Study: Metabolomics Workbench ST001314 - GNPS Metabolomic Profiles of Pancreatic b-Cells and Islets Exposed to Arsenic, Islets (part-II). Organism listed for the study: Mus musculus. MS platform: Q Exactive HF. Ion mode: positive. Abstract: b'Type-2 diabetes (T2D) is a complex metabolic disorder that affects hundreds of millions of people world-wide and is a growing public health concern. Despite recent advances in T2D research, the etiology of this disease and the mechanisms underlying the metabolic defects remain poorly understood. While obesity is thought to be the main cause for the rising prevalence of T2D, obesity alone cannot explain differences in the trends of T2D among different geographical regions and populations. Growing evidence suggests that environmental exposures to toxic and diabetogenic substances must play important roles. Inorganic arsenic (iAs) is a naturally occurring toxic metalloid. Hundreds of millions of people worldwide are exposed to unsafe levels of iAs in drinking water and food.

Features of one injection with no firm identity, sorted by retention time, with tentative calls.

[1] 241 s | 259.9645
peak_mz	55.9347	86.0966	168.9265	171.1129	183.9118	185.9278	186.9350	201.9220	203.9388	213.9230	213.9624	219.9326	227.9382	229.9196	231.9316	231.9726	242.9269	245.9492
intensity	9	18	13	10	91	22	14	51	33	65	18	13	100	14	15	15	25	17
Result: Reads as inorganic or metal-containing ion.

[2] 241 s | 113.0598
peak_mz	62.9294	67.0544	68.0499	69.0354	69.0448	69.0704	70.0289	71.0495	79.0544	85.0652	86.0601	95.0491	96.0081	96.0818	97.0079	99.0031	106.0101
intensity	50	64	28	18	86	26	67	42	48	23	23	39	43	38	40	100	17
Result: Likely formula C6H8O2 ([M+H]+, ion C6H9O2+).

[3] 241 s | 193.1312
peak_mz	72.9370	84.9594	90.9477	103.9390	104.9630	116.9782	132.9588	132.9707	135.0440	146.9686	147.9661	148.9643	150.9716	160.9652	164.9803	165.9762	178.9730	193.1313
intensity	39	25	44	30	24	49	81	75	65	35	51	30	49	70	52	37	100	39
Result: Reads as inorganic or metal-containing ion.

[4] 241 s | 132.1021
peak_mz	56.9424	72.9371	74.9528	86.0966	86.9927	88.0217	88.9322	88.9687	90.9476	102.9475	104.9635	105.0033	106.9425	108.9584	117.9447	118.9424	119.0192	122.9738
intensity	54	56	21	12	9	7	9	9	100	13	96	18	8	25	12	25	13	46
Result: Reads as inorganic or metal-containing ion.

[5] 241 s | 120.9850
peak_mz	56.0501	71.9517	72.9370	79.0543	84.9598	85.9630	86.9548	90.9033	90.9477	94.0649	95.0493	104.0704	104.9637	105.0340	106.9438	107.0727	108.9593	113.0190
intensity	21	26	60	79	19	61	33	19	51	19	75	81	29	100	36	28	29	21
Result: Unassigned.

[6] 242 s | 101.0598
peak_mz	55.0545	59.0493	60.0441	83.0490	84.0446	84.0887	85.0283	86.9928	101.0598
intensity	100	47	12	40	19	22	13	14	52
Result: [M+H]+ of C5H8O2; a weak lead is 5-valerolactone, O=C1CCCCO1 or something close to it.
Candidates for C5H8O2 [M+H]+, with the chance of each: 5-valerolactone, O=C1CCCCO1 (30%); Gamma-Valerolactone, CC1CCC(=O)O1 (6%); 4-pentenoic acid, C=CCCC(=O)O (4%); none of these (60%)
Peaks: 101.0598 C5H9O2+ precursor; 85.0283 C4H5O2+ (CH4 lost); 83.0490 C5H7O+ (H2O lost); 59.0493 C3H7O+ (C2H2O lost); 55.0545 C4H7+ (CH2O2 lost)

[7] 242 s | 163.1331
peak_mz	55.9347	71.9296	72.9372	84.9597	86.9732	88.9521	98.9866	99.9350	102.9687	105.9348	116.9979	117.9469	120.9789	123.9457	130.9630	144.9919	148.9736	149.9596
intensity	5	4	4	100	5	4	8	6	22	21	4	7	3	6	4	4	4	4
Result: Reads as inorganic or metal-containing ion.

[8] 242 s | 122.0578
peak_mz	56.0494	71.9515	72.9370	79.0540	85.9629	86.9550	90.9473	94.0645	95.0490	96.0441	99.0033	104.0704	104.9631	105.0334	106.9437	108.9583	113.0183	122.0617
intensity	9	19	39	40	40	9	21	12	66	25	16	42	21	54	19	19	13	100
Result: Unknown.

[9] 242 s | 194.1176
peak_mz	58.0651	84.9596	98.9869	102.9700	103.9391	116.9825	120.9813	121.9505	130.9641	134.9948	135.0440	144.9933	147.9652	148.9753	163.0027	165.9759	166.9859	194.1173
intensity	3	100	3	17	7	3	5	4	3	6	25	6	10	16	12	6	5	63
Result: Tentative composition C11H16NO2+. The call may need more than this one scan. Some main peaks are unassigned, so the spectrum may be mixed.

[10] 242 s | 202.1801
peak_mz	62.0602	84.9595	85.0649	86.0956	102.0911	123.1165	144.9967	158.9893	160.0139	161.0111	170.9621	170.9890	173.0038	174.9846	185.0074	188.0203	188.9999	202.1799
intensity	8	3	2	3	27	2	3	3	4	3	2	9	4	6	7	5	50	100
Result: Ion formula C11H24NO2+; adduct and structure open.

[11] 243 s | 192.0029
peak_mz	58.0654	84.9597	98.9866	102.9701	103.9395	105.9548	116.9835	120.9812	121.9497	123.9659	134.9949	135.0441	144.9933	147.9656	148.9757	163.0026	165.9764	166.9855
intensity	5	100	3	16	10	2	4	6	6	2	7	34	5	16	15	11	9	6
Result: Reads as inorganic or metal-containing ion.

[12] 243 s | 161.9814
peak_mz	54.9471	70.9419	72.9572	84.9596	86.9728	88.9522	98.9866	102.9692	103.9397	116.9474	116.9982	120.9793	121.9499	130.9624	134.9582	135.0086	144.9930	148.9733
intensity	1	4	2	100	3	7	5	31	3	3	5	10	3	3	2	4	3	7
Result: Reads as inorganic or metal-containing ion.

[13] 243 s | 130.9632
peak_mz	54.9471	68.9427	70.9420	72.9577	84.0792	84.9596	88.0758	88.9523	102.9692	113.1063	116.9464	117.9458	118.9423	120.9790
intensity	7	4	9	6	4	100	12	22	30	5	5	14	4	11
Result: Reads as inorganic or metal-containing ion.

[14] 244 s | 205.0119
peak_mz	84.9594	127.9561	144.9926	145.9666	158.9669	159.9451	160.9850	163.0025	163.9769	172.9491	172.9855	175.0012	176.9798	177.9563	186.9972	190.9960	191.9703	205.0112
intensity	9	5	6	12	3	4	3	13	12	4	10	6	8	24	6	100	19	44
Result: Reads as inorganic or metal-containing ion.

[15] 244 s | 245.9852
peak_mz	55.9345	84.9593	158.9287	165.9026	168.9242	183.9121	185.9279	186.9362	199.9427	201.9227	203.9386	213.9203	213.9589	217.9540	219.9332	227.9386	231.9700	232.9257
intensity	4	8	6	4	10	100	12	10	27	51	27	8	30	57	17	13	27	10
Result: Reads as inorganic or metal-containing ion.

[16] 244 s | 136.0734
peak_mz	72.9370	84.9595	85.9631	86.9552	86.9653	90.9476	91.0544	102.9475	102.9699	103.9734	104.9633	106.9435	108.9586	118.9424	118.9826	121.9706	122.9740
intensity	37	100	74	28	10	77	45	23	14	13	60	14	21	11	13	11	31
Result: Reads as inorganic or metal-containing ion.

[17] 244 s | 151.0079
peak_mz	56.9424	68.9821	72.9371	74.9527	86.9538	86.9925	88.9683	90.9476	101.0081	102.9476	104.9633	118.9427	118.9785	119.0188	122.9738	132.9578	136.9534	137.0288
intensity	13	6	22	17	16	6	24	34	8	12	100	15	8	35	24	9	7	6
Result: Reads as inorganic or metal-containing ion.

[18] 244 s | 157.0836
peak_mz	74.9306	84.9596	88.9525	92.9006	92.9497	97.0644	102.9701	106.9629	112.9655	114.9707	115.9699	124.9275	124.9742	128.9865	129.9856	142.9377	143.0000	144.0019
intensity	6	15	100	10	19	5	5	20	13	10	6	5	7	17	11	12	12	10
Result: Reads as inorganic or metal-containing ion. A better scan would help confirm this.

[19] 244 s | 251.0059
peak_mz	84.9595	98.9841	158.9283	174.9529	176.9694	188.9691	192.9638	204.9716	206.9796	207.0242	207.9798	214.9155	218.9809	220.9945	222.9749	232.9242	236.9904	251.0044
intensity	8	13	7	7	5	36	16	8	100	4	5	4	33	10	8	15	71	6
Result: Reads as inorganic or metal-containing ion.

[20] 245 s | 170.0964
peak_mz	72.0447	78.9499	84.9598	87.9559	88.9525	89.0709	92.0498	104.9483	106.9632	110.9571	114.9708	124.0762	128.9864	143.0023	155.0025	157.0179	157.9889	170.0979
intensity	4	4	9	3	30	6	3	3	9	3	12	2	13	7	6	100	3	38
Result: Tentative composition C12H12N+. Some main peaks are unassigned, so the spectrum may be mixed.

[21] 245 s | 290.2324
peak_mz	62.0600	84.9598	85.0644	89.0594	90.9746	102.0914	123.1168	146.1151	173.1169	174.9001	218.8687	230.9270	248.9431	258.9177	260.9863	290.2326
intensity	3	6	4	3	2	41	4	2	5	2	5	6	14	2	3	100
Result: Tentative composition C15H32NO4+. A better scan would help confirm this.
Candidates for C15H31NO4 [M+H]+, with the chance of each: CC1(C)CC(OCCO)CC(C)(C)N1CCOCCO (26%); none of these (74%)
Peaks: 290.2326 C15H32NO4+ precursor; 173.1169 C9H17O3+; 123.1168 C9H15+; 102.0914 C5H12NO+; 85.0644 C5H9O+; 62.0600 C2H8NO+

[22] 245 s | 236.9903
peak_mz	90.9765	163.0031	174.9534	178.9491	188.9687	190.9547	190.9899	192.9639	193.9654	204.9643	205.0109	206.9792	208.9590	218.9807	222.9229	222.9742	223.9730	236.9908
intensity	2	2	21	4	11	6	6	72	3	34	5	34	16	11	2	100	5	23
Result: Reads as inorganic or metal-containing ion.

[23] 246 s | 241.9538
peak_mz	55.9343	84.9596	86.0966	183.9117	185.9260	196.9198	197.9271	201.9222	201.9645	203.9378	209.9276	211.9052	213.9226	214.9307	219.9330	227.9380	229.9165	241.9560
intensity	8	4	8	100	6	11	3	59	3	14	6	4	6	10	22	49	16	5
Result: Reads as inorganic or metal-containing ion.

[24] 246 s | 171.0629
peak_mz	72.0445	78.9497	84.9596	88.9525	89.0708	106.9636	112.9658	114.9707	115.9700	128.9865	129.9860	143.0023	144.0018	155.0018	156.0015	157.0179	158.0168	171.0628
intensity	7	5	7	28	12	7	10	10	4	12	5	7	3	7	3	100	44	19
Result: Tentative composition C6H12NaO4+. The call may need more than this one scan. Some main peaks are unassigned, so the spectrum may be mixed.

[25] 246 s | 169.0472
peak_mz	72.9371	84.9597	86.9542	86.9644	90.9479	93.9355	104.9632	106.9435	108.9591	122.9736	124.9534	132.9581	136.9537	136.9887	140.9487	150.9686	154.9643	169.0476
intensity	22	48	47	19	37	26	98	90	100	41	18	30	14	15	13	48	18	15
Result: Ion formula C6H10NaO4+; adduct and structure open. This ion alone may not settle the call. Some main peaks are unassigned, so the spectrum may be mixed.
